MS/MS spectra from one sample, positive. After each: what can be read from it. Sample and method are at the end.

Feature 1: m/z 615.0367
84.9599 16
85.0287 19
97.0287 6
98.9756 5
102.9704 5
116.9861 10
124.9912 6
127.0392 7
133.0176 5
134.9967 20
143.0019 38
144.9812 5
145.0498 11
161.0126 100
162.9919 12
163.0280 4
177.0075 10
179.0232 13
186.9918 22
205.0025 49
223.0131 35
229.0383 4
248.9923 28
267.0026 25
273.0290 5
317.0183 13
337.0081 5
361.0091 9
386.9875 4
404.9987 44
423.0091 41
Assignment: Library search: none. Candidate ion formulas, none certain: C21H21NaO18P+ (96% of fragment height). By mass alone: 145.0498 C6H9O4+, 127.0392 C6H7O3+, 97.0287 C5H5O2+, 85.0287 C4H5O2+. Retention time: 297 s.

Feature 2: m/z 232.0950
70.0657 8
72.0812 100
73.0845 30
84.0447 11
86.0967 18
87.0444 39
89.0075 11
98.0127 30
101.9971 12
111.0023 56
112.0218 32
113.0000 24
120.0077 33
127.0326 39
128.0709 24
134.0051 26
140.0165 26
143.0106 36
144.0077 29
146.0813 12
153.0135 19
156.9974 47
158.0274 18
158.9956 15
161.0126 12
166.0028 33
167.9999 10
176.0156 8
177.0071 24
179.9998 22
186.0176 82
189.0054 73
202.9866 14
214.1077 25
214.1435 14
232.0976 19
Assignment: Best ion formula, uncertain: C13H14NO3+. Much of the strong signal is not assigned to this ion. Retention time: 299 s.

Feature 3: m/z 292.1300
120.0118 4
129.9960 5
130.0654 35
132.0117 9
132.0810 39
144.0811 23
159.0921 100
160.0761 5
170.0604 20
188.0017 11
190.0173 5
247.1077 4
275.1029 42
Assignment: Likely Trp-Ser, NC(Cc1c[nH]c2ccccc12)C(=O)NC(CO)C(=O)O or a close isomer (C14H17N3O4, [M+H]+). Likely class: Carboxylic acids and derivatives. (p = 0.76). Retention time: 299 s.
Ranked candidates for C14H17N3O4 [M+H]+: Trp-Ser, NC(Cc1c[nH]c2ccccc12)C(=O)NC(CO)C(=O)O: 76%; other: 24%

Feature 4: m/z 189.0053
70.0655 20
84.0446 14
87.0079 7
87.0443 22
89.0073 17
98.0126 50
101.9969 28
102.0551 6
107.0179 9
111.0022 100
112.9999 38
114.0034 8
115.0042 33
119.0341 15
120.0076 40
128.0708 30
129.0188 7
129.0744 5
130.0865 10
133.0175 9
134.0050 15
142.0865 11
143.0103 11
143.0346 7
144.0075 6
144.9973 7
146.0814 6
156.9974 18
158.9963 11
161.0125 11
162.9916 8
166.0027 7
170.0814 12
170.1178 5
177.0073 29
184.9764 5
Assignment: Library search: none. No formula scored well. Neutral losses: C2H2O3 to 115.0042. By mass alone: 129.0188 C5H5O4+, 87.0079 C3H3O3+, 84.0446 C4H6NO+. Retention time: 302 s.

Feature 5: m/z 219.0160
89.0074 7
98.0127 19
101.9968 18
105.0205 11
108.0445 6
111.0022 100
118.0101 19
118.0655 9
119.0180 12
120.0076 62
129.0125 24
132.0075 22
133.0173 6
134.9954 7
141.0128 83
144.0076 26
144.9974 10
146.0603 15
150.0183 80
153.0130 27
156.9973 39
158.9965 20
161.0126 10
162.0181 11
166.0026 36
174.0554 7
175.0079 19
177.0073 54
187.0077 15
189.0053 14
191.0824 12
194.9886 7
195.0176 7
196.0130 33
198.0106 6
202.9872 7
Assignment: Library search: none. No formula scored well. Neutral losses: CH2O to 189.0053. By mass alone: 108.0445 C6H6NO+. Retention time: 304 s.

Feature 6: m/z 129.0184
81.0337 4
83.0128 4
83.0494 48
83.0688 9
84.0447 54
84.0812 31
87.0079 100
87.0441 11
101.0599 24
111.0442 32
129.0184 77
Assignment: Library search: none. No formula scored well. Neutral losses: C2H2O to 87.0079. By mass alone: 87.0079 C3H3O3+. Retention time: 305 s.

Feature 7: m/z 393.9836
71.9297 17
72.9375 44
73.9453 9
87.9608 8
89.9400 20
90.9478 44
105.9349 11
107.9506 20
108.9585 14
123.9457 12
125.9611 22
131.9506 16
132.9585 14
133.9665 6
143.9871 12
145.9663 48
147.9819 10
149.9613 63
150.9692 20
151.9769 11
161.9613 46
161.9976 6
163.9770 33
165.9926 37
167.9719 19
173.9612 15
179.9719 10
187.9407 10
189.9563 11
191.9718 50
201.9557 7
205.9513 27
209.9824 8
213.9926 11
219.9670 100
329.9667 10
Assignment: Likely inorganic or metal-containing ion. (p = 0.80). Retention time: 306 s.

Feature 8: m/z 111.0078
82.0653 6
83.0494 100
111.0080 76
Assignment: Composition C5H3O3+; not identified further. May be an in-source fragment. Retention time: 306 s.

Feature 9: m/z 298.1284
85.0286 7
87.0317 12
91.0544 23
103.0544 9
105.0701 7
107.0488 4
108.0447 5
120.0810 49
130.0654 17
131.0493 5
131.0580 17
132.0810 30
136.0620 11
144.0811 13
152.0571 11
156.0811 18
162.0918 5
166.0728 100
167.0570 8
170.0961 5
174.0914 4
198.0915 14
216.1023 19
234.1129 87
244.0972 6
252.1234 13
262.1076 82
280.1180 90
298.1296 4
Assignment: Ion C14H20NO6+, likely [M+H]+ of C14H19NO6; structure open. Likely class: Carboxylic acids and derivatives. (p = 0.96). Retention time: 313 s.
Ranked candidates for C14H19NO6 [M+H]+: O=C(O)C(Cc1ccccc1)NCC(=O)C(O)C(O)CO: 17%; O=C(O)C(Cc1ccccc1)NCC1(O)OCC(O)C1O: 14%; other: 69%

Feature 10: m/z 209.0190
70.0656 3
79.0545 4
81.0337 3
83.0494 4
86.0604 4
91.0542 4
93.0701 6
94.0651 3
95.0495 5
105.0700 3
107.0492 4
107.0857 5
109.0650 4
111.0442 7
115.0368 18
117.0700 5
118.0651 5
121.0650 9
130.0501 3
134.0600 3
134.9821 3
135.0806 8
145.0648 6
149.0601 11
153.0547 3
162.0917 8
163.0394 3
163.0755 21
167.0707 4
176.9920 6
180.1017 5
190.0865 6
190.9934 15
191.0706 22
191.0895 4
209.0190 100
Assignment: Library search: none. No formula scored well. Neutral losses: CH4O to 176.9920. By mass alone: 130.0501 C5H8NO3+. Retention time: 314 s.

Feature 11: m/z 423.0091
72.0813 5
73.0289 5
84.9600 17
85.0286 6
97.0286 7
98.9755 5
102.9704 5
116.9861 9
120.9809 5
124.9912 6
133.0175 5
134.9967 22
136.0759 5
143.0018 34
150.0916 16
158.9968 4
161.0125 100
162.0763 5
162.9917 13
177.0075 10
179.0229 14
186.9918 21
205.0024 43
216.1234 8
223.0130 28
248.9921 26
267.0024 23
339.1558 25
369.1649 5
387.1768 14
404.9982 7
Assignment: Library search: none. No formula scored well. By mass alone: 150.0916 C9H12NO+, 97.0286 C5H5O2+, 85.0286 C4H5O2+, 72.0813 C4H10N+. Retention time: 315 s.

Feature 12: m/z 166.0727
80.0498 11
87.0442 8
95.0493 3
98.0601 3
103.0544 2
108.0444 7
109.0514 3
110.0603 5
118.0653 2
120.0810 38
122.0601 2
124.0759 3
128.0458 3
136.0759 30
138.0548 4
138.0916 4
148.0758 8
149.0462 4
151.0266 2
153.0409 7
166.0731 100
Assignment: Ion C6H8N5O+, likely [M+H]+ of C6H7N5O; structure open. Retention time: 327 s.

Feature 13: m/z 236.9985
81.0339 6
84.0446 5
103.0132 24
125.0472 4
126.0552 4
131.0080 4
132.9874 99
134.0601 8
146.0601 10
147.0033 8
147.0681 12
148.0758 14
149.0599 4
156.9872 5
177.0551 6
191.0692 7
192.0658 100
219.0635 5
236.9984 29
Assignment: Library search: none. No formula scored well. Retention time: 331 s.

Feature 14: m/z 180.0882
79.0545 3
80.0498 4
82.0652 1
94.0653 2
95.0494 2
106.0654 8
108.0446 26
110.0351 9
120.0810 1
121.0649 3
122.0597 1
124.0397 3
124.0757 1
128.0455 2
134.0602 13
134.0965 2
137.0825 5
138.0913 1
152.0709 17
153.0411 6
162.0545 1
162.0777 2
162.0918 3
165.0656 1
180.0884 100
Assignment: Fragments: 162.0777 C7H8N5+, 137.0825 C6H9N4+, 110.0351 C4H4N3O+, 82.0652 C5H8N+, 80.0498 C5H6N+. Ion C7H10N5O+, likely [M+H]+ of C7H9N5O; structure open. Retention time: 331 s.

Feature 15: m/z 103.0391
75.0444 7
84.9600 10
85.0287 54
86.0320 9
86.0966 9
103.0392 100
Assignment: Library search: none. No formula scored well. Neutral losses: H2O to 85.0287, CO to 75.0444. By mass alone: 85.0287 C4H5O2+, 75.0444 C3H7O2+. Retention time: 333 s.

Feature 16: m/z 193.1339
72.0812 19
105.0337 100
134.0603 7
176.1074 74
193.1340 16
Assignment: Fragment formulas: 176.1074 C11H14NO+, 105.0337 C7H5O+. Tentatively Aminobutyl benzamide, NCCCCNC(=O)c1ccccc1 (C11H16N2O, [M+H]+). Likely class: Benzene and substituted derivatives. (p = 0.68). Retention time: 333 s.
Ranked candidates for C11H16N2O [M+H]+: Aminobutyl benzamide, NCCCCNC(=O)c1ccccc1: 68%; other: 32%

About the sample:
Source: Solanum lycopersicum
Mass spectrometer: Q Exactive
Preparation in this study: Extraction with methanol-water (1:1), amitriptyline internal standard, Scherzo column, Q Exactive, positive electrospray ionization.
Extract: methanol-water (1:1)
Material: Locular Tissue
Method: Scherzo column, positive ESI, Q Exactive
Project: Tomato Endophyte Positive Mode
